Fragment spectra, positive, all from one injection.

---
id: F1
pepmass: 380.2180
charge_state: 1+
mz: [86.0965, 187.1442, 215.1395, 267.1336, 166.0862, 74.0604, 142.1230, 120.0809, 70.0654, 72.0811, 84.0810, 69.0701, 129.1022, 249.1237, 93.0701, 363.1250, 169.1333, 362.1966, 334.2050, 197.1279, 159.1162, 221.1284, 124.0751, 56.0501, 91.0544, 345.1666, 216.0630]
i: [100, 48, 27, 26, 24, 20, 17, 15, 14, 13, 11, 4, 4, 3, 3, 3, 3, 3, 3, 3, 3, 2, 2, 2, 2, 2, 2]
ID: Fragment formulas: 267.1336 C13H19N2O4+, 215.1395 C10H19N2O3+, 187.1442 C9H19N2O2+, 166.0862 C9H12NO2+, 86.0965 C5H12N+, 74.0604 C3H8NO+. [M+H]+ of C19H29N3O5; a weak lead is Ile-Thr-Phe, CCC(C)C(N)C(=O)NC(C(=O)NC(Cc1ccccc1)C(=O)O)C(C)O or something close to it. It comes off at 172 s.
Ranked candidates for C19H29N3O5 [M+H]+: Ile-Thr-Phe, CCC(C)C(N)C(=O)NC(C(=O)NC(Cc1ccccc1)C(=O)O)C(C)O (57%) | Leu-Thr-Phe, CC(C)CC(N)C(=O)NC(C(=O)NC(Cc1ccccc1)C(=O)O)C(C)O (8%) | other (35%)

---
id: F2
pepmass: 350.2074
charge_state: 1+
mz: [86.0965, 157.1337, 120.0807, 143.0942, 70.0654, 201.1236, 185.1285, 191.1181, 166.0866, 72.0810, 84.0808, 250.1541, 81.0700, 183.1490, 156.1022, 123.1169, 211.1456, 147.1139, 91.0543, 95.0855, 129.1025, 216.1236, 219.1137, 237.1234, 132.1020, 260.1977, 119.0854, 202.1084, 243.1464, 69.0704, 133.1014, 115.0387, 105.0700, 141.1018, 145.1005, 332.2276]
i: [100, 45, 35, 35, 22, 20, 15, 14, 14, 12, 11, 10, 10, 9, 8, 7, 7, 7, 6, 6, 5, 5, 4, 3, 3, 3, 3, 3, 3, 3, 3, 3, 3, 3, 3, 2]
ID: Likely formula C18H27N3O4 ([M+H]+, ion C18H28N3O4+). It comes off at 172 s.
Ranked candidates for C18H27N3O4 [M+H]+: Ala-Ile-Phe, CCC(C)C(NC(=O)C(C)N)C(=O)NC(Cc1ccccc1)C(=O)O (8%) | Leu-Ala-Phe, CC(C)CC(N)C(=O)NC(C)C(=O)NC(Cc1ccccc1)C(=O)O (5%) | other (87%)

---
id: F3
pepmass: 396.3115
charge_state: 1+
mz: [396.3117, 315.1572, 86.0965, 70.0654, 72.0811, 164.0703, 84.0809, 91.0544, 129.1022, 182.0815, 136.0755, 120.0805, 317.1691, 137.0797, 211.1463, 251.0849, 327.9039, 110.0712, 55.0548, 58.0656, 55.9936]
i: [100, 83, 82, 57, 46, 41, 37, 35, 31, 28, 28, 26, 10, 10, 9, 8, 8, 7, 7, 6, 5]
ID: Small ions: 86.0965 C5H12N+, 72.0811 C4H10N+, 70.0654 C4H8N+. It comes off at 166 s.

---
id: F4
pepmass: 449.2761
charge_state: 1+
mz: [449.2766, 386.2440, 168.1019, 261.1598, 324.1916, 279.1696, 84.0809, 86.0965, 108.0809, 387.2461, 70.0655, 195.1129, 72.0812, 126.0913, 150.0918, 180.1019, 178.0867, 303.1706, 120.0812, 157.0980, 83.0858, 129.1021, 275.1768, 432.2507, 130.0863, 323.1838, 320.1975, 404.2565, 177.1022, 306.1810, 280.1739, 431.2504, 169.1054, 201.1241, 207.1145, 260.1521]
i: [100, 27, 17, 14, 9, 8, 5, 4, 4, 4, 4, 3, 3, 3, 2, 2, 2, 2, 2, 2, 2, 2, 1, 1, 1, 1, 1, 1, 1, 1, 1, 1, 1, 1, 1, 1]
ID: Ion formula probably C23H37N4O5+. A better scan would help confirm this. It comes off at 171 s.

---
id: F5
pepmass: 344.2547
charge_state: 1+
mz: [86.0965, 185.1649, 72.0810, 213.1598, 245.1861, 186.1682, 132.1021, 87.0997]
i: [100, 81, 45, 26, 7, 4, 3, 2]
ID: Assigned ions: 213.1598 C11H21N2O2+, 185.1649 C10H21N2O+, 86.0965 C5H12N+, 72.0810 C4H10N+. [M+H]+ of C17H33N3O4; a weak lead is Val-Leu-Ile, CCC(C)C(NC(=O)C(CC(C)C)NC(=O)C(N)C(C)C)C(=O)O or something close to it. It comes off at 165 s.
Ranked candidates for C17H33N3O4 [M+H]+: Val-Ile-Ile, CCC(C)C(NC(=O)C(NC(=O)C(N)C(C)C)C(C)CC)C(=O)O (6%) | Val-Ile-Leu, CCC(C)C(NC(=O)C(N)C(C)C)C(=O)NC(CC(C)C)C(=O)O (4%) | Val-Leu-Ile, CCC(C)C(NC(=O)C(CC(C)C)NC(=O)C(N)C(C)C)C(=O)O (3%) | other (87%)

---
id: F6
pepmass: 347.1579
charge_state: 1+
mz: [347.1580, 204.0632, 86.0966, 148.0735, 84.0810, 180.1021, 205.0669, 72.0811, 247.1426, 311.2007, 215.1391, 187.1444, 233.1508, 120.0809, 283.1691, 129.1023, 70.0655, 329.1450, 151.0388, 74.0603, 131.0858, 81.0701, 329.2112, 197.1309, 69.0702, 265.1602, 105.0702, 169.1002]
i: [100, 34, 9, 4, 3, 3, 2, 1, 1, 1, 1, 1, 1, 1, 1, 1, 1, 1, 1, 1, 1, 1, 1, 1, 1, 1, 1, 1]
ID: Tentative formulas, best first: C16H24N2NaO5+ 0.13. Small ions: 86.0966 C5H12N+, 84.0810 C5H10N+. It comes off at 169 s.

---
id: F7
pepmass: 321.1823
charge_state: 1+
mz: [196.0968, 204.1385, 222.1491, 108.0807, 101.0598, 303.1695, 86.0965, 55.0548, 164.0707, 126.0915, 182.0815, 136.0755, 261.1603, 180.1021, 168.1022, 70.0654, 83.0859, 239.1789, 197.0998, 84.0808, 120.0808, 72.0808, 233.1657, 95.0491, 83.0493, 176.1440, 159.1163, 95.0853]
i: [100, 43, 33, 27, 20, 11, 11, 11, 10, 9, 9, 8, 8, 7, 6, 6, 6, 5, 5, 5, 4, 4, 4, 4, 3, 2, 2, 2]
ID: Ion formula probably C17H25N2O4+. A better scan would help confirm this. It comes off at 168 s.

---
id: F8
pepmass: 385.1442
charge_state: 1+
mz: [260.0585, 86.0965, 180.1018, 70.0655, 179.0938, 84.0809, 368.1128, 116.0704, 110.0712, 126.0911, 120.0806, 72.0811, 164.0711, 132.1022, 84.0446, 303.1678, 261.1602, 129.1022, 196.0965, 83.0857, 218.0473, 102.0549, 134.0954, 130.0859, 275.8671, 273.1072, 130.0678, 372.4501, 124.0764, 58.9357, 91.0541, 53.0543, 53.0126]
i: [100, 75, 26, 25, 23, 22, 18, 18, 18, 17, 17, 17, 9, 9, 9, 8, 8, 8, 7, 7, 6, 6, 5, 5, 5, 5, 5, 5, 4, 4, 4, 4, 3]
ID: Small ions: 86.0965 C5H12N+, 84.0809 C5H10N+, 70.0655 C4H8N+. It comes off at 171 s.

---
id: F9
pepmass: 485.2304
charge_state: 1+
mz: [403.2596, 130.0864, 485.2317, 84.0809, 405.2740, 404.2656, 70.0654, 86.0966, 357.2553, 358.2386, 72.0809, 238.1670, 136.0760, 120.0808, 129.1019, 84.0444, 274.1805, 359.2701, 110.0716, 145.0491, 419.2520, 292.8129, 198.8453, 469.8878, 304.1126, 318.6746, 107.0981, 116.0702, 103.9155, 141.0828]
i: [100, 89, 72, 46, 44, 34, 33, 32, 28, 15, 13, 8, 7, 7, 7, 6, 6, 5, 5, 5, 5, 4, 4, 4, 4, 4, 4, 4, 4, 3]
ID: Tentative formulas, best first: C23H37N2O7S+ 0.23. Precursor loses SO3 to 405.2740. Small ions: 130.0864 C6H12NO2+, 84.0809 C5H10N+, 70.0654 C4H8N+. It comes off at 168 s.

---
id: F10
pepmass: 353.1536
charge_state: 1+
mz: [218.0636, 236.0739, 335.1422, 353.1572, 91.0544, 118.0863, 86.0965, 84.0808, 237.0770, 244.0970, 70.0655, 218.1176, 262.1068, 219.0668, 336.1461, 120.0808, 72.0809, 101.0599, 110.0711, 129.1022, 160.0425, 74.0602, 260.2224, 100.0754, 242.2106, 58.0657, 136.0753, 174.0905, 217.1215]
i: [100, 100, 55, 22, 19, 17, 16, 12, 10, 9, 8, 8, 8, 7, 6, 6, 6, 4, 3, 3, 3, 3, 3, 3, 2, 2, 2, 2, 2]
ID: Tentative formulas, best first: C17H25N2O4S+ 0.46. Precursor loses H2O to 335.1422. Small ions: 118.0863 C5H12NO2+, 91.0544 C7H7+, 86.0965 C5H12N+. It comes off at 165 s.

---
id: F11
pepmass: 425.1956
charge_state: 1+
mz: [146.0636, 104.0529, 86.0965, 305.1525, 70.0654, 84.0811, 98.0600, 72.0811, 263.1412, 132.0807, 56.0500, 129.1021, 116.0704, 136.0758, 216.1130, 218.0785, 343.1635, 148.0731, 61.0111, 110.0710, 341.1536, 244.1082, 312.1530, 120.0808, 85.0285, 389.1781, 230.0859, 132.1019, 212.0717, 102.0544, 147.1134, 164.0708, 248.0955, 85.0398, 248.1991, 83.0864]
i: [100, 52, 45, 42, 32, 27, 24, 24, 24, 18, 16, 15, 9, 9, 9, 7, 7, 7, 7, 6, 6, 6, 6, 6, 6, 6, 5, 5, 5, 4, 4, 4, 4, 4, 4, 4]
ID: Small ions: 86.0965 C5H12N+, 84.0811 C5H10N+, 70.0654 C4H8N+. It comes off at 167 s.

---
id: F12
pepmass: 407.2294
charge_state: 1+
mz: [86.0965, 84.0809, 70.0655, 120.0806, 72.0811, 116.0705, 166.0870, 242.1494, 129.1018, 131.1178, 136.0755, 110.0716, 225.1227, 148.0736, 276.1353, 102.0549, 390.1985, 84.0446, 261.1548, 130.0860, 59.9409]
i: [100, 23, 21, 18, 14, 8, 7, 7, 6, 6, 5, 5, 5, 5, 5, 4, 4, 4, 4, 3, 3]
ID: Main product ions: 86.0965 C5H12N+, 84.0809 C5H10N+. Likely formula C20H30N4O5 ([M+H]+, ion C20H31N4O5+). It comes off at 170 s.
Ranked candidates for C20H30N4O5 [M+H]+: Leu-Gln-Phe, CC(C)CC(N)C(=O)NC(CCC(N)=O)C(=O)NC(Cc1ccccc1)C(=O)O (27%) | Ile-Gln-Phe, CCC(C)C(N)C(=O)NC(CCC(N)=O)C(=O)NC(Cc1ccccc1)C(=O)O (3%) | other (70%)

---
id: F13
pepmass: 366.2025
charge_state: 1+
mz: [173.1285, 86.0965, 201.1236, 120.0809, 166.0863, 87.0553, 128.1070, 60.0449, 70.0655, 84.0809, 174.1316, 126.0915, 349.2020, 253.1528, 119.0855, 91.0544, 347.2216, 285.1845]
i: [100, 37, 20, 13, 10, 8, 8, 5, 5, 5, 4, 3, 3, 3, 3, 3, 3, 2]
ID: Fragments: 201.1236 C9H17N2O3+, 173.1285 C8H17N2O2+, 86.0965 C5H12N+. [M+H]+ of C18H27N3O5; a weak lead is Ser-Leu-Phe, CC(C)CC(NC(=O)C(N)CO)C(=O)NC(Cc1ccccc1)C(=O)O or something close to it. It comes off at 172 s.
Ranked candidates for C18H27N3O5 [M+H]+: Ser-Leu-Phe, CC(C)CC(NC(=O)C(N)CO)C(=O)NC(Cc1ccccc1)C(=O)O (26%) | Ser-Ile-Phe, CCC(C)C(NC(=O)C(N)CO)C(=O)NC(Cc1ccccc1)C(=O)O (7%) | other (67%)

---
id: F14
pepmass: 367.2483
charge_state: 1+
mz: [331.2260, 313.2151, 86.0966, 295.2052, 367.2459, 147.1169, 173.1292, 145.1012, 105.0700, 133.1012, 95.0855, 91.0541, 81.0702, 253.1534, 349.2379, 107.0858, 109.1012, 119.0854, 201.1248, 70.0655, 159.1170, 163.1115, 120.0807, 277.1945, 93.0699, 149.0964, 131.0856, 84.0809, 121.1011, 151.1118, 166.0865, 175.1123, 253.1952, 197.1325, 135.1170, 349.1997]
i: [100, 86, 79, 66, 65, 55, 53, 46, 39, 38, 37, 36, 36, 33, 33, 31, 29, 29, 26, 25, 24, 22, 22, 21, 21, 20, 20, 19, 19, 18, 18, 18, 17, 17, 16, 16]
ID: Precursor loses H2O to 349.2379. Small ions: 147.1169 C11H15+, 145.1012 C11H13+, 86.0966 C5H12N+. It comes off at 171 s.

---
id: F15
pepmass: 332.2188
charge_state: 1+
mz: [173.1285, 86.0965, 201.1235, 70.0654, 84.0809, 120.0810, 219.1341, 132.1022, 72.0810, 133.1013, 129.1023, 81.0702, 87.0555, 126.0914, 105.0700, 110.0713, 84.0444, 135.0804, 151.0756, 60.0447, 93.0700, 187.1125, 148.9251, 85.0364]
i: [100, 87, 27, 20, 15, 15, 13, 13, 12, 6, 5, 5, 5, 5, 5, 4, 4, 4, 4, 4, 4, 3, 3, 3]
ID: Main product ions: 201.1235 C9H17N2O3+, 173.1285 C8H17N2O2+, 120.0810 C8H10N+, 86.0965 C5H12N+, 84.0809 C5H10N+, 70.0654 C4H8N+. [M+H]+ of C15H29N3O5; a weak lead is Leu-Ser-Ile, CCC(C)C(NC(=O)C(CO)NC(=O)C(N)CC(C)C)C(=O)O or something close to it. It comes off at 165 s.
Ranked candidates for C15H29N3O5 [M+H]+: Ile-Ser-Ile, CCC(C)C(N)C(=O)NC(CO)C(=O)NC(C(=O)O)C(C)CC (11%) | Leu-Ser-Leu, CC(C)CC(N)C(=O)NC(CO)C(=O)NC(CC(C)C)C(=O)O (6%) | Ile-Ser-Leu, CCC(C)C(N)C(=O)NC(CO)C(=O)NC(CC(C)C)C(=O)O (4%) | Leu-Ser-Ile, CCC(C)C(NC(=O)C(CO)NC(=O)C(N)CC(C)C)C(=O)O (4%) | other (75%)

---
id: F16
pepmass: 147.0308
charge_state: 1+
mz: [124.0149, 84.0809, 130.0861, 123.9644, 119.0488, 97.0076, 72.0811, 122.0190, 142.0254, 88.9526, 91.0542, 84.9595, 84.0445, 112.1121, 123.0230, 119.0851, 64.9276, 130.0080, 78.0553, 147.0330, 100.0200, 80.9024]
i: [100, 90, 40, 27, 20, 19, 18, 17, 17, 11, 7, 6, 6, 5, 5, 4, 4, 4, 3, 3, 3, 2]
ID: Small ions: 84.0445 C4H6NO+. It comes off at 171 s.

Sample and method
Organism or sample type: Rattus norvegicus
Acquired on: maXis
Method: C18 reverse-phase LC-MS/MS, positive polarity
Material: feces
Dataset: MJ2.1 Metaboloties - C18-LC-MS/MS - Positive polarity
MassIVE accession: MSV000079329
